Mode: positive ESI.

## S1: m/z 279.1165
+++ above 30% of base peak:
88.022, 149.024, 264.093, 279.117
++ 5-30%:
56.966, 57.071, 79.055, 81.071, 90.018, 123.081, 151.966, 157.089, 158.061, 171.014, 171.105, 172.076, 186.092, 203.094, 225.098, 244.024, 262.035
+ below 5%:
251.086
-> C14H19N2O2S+; most likely C14H18N2O2S as [M+H]+. No structure assigned. Likely class: Naphthalenes. A better scan would help confirm this. It comes off at 1153 s.
Peak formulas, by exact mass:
- 57.071: C4H9+
- 79.055: C6H7+
- 81.071: C6H9+
- 88.022: C3H6NS+
- 123.081: C8H11O+
- 157.089: C11H11N+•
- 158.061: C10H8NO+
- 172.076: C11H10NO+
- 186.092: C12H12NO+
- 251.086: C12H15N2O2S+
- 264.093: C13H16N2O2S+•
- 279.117: C14H19N2O2S+ precursor
Candidates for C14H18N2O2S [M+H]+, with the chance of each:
- 0.31 5-(dimethylamino)-N,N-dimethylnaphthalene-1-sulfonamide, CN(C)c1cccc2c(S(=O)(=O)N(C)C)cccc12
- 0.17 5-(dimethylamino)-N-ethylnaphthalene-1-sulfonamide, CCNS(=O)(=O)c1cccc2c(N(C)C)cccc12
- 0.52 something else

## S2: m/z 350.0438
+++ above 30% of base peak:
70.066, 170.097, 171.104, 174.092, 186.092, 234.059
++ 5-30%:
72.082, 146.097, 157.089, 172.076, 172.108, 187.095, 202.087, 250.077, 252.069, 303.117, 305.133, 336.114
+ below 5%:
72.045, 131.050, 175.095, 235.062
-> Low-mass fragments fit 146.097 C10H12N+, 72.082 C4H10N+, 70.066 C4H8N+. It comes off at 1153 s.

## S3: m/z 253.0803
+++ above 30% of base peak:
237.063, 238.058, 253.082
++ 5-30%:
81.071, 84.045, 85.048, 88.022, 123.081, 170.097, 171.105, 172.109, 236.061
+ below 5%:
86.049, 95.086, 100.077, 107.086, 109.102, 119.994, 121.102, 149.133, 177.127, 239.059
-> Low-mass fragments fit 84.045 C4H6NO+. It comes off at 1153 s.

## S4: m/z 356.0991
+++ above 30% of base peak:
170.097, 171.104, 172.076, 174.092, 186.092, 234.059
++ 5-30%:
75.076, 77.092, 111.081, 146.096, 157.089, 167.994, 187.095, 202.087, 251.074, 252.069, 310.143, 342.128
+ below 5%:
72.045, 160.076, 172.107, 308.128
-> Low-mass fragments fit 111.081 C7H11O+. Candidate ion formulas, none certain: C16H22NO4S2+, score 0.22. It comes off at 1153 s.

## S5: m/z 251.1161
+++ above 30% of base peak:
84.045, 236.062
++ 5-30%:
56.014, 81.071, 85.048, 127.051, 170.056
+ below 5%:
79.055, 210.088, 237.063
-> Low-mass fragments fit 170.056 C6H8N3O3+, 127.051 C5H7N2O2+, 84.045 C4H6NO+, 81.071 C6H9+, 56.014 C2H2NO+. It comes off at 1153 s.

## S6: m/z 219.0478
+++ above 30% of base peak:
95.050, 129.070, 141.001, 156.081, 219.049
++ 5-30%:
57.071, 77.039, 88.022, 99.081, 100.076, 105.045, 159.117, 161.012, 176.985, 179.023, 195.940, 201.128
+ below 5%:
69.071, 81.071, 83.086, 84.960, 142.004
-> Tentatively Diphenylsulfone, O=S(=O)(c1ccccc1)c1ccccc1 (C12H10O2S, [M+H]+). Likely class: Benzene and substituted derivatives. It comes off at 1154 s.
Peak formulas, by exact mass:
- 77.039: C6H5+
- 95.050: C6H7O+
- 129.070: C10H9+
- 141.001: C6H5O2S+
- 219.049: C12H11O2S+ precursor
Candidates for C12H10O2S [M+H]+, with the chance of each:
- 0.62 Diphenylsulfone, O=S(=O)(c1ccccc1)c1ccccc1
- 0.38 something else

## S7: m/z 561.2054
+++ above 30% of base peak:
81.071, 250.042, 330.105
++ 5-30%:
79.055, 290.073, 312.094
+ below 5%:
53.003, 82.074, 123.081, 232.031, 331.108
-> Low-mass fragments fit 81.071 C6H9+, 79.055 C6H7+. Candidate ion formulas, none certain: C22H33N4O13+, score 0.09. It comes off at 1154 s.

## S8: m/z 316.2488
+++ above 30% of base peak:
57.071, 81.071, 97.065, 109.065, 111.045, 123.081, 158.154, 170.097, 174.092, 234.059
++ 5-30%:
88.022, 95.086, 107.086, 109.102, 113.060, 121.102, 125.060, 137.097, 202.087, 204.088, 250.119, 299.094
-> Best ion formula, uncertain: C17H34NO4+. It comes off at 1154 s.
Peak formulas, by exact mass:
- 57.071: C4H9+
- 81.071: C6H9+
- 95.086: C7H11+
- 97.065: C6H9O+
- 107.086: C8H11+
- 109.065: C7H9O+
- 109.102: C8H13+
- 111.045: C6H7O2+
- 113.060: C6H9O2+
- 121.102: C9H13+
- 123.081: C8H11O+
- 125.060: C7H9O2+
- 137.097: C9H13O+
- 158.154: C9H20NO+

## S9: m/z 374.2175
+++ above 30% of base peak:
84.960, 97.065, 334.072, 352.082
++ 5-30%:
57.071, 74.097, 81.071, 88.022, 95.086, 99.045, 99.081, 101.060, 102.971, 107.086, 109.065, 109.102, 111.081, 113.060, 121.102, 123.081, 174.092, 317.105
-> Low-mass fragments fit 123.081 C8H11O+, 121.102 C9H13+, 113.060 C6H9O2+, 111.081 C7H11O+, 109.102 C8H13+, 109.065 C7H9O+, 107.086 C8H11+, 101.060 C5H9O2+, 99.081 C6H11O+, 99.045 C5H7O2+, 97.065 C6H9O+, 95.086 C7H11+, 81.071 C6H9+, 74.097 C4H12N+, 57.071 C4H9+. It comes off at 1154 s.

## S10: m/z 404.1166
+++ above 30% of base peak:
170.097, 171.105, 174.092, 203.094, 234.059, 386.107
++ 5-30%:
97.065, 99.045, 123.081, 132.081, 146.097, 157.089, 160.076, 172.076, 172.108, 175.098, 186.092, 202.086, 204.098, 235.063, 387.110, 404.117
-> Best ion formula, uncertain: C20H22NO6S+. It comes off at 1155 s.
Peak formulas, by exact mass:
- 97.065: C6H9O+
- 99.045: C5H7O2+
- 123.081: C8H11O+
- 132.081: C9H10N+
- 146.097: C10H12N+
- 160.076: C10H10NO+
- 172.076: C11H10NO+
- 175.098: C8H15O4+
- 186.092: C12H12NO+
- 203.094: C12H13NO2+•
- 234.059: C12H12NO2S+
- 386.107: C20H20NO5S+
- 404.117: C20H22NO6S+ precursor

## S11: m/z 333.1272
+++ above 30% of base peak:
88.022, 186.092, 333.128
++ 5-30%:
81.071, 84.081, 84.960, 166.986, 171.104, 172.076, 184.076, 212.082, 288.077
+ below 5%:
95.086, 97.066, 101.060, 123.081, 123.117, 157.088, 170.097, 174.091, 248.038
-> C17H21N2O3S+; most likely C17H20N2O3S as [M+H]+. No structure assigned. It comes off at 1155 s.
Peak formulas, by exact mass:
- 81.071: C6H9+
- 84.081: C5H10N+
- 88.022: C3H6NS+
- 172.076: C11H10NO+
- 184.076: C12H10NO+
- 186.092: C12H12NO+
- 333.128: C17H21N2O3S+ precursor

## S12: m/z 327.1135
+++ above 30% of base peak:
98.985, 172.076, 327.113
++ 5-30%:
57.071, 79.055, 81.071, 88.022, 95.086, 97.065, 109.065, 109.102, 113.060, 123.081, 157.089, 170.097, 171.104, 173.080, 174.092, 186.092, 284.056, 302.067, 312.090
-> Low-mass fragments fit 123.081 C8H11O+, 113.060 C6H9O2+, 109.102 C8H13+, 109.065 C7H9O+, 97.065 C6H9O+, 95.086 C7H11+, 81.071 C6H9+, 79.055 C6H7+, 57.071 C4H9+. It comes off at 1155 s.

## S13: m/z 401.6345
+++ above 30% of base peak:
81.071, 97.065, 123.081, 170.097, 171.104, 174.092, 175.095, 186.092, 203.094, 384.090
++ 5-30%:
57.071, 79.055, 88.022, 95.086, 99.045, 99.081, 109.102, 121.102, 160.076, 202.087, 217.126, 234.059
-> Low-mass fragments fit 123.081 C8H11O+, 121.102 C9H13+, 109.102 C8H13+, 99.081 C6H11O+, 99.045 C5H7O2+, 97.065 C6H9O+, 95.086 C7H11+, 81.071 C6H9+, 79.055 C6H7+, 57.071 C4H9+. It comes off at 1155 s.

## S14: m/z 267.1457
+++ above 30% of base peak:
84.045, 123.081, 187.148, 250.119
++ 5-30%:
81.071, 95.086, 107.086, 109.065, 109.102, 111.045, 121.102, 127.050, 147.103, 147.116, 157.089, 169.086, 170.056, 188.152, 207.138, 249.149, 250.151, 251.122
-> Mass differences fit NH3 to 250.119. Low-mass fragments fit 170.056 C6H8N3O3+, 127.050 C5H7N2O2+, 123.081 C8H11O+, 121.102 C9H13+, 109.102 C8H13+, 109.065 C7H9O+, 107.086 C8H11+, 95.086 C7H11+, 84.045 C4H6NO+, 81.071 C6H9+. It comes off at 1155 s.

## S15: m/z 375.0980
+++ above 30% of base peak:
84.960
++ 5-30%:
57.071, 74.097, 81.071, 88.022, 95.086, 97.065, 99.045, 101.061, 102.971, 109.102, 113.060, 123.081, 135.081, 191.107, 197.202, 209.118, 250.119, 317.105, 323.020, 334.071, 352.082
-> Low-mass fragments fit 123.081 C8H11O+, 113.060 C6H9O2+, 109.102 C8H13+, 101.061 C5H9O2+, 99.045 C5H7O2+, 97.065 C6H9O+, 95.086 C7H11+, 81.071 C6H9+, 74.097 C4H12N+, 57.071 C4H9+. It comes off at 1155 s.

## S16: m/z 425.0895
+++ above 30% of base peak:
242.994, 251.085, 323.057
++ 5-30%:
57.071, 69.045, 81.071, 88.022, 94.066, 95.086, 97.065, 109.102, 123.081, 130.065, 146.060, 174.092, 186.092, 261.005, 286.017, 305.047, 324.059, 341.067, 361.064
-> Low-mass fragments fit 130.065 C9H8N+, 123.081 C8H11O+, 109.102 C8H13+, 97.065 C6H9O+, 95.086 C7H11+, 94.066 C6H8N+, 81.071 C6H9+, 69.045 C3H5N2+, 57.071 C4H9+. It comes off at 1156 s.

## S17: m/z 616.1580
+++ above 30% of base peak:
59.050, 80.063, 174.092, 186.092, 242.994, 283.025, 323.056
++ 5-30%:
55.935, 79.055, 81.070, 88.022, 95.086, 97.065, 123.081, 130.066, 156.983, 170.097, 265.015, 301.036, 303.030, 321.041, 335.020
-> Low-mass fragments fit 130.066 C9H8N+, 123.081 C8H11O+, 97.065 C6H9O+, 95.086 C7H11+, 81.070 C6H9+, 79.055 C6H7+, 59.050 C3H7O+. It comes off at 1156 s.

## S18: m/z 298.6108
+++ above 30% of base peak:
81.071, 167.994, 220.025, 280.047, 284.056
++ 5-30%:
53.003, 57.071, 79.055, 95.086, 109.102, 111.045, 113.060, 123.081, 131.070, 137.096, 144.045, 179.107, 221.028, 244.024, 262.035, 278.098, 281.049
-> Low-mass fragments fit 95.086 C7H11+, 81.071 C6H9+, 79.055 C6H7+, 57.071 C4H9+. It comes off at 1156 s.

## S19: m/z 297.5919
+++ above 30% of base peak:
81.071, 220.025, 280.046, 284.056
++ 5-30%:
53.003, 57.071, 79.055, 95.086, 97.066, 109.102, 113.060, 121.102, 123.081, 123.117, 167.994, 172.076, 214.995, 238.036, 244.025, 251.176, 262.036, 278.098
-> Low-mass fragments fit 97.066 C6H9O+, 95.086 C7H11+, 81.071 C6H9+, 79.055 C6H7+, 57.071 C4H9+. It comes off at 1156 s.

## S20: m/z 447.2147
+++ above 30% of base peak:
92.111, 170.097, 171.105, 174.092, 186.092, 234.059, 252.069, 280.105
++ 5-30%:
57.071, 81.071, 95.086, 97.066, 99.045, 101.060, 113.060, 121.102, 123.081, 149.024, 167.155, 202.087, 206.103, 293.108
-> Low-mass fragments fit 167.155 C10H19N2+, 123.081 C8H11O+, 121.102 C9H13+, 113.060 C6H9O2+, 101.060 C5H9O2+, 99.045 C5H7O2+, 97.066 C6H9O+, 95.086 C7H11+, 81.071 C6H9+, 57.071 C4H9+. Candidate ion formulas, none certain: C19H32N6NaO3S+, score 0.17. It comes off at 1156 s.

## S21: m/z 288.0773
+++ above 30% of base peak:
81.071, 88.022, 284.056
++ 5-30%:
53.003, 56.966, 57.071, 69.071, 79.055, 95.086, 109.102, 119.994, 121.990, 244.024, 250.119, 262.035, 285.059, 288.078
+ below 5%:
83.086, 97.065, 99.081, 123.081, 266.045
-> Low-mass fragments fit 95.086 C7H11+, 81.071 C6H9+, 79.055 C6H7+, 69.071 C5H9+, 57.071 C4H9+. It comes off at 1156 s.

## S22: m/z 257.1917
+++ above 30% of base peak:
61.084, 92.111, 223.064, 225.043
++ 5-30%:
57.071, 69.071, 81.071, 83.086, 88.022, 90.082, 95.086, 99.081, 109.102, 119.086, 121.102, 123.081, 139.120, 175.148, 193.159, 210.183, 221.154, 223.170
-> Low-mass fragments fit 123.081 C8H11O+, 121.102 C9H13+, 119.086 C9H11+, 109.102 C8H13+, 99.081 C6H11O+, 95.086 C7H11+, 83.086 C6H11+, 81.071 C6H9+, 69.071 C5H9+, 57.071 C4H9+. It comes off at 1156 s.

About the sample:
Source given for the study: environmental samples
Material: fracking fluid
Method: amino acid targeted analysis
Title: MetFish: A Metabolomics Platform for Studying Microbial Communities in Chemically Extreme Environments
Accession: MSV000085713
